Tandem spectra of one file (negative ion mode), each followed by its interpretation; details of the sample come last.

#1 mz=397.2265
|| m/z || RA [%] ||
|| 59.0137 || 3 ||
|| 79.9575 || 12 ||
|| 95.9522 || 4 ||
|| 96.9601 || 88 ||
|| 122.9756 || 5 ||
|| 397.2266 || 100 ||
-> Tentatively 2-[2-(2-dodecoxyethoxy)ethoxy]ethyl hydrogen sulfate, CCCCCCCCCCCCOCCOCCOCCOS(=O)(=O)O or a related isomer (C18H38O7S, [M-H]-). Energy setting: 27.5.
Possible structures for C18H38O7S [M-H]- (probability): 0.59 2-[2-(2-dodecoxyethoxy)ethoxy]ethyl hydrogen sulfate, CCCCCCCCCCCCOCCOCCOCCOS(=O)(=O)O | 0.41 none of these
Annotated peaks: 397.2266 = C18H37O7S- (precursor) | 122.9756 = C2H3O4S- | 96.9601 = HO4S-

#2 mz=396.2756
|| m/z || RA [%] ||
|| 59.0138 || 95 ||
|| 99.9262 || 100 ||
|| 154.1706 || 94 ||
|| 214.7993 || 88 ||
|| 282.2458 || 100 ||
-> Best ion formula, uncertain: C22H38NO5-. Some main peaks are unassigned, so the spectrum may be mixed. Energy setting: 27.5.

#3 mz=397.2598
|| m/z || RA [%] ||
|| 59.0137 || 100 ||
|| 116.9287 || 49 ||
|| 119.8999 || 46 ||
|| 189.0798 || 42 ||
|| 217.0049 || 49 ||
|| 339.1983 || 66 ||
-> Best ion formula, uncertain: C22H37O6-. Some main peaks are unassigned, so the spectrum may be mixed. Energy setting: 27.5.

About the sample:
Source given for the study: Triticum aestivum
MS platform: Q Exactive
Title: Reference metabolome of Triticum aestivum, several tissues, redundant spectra removed
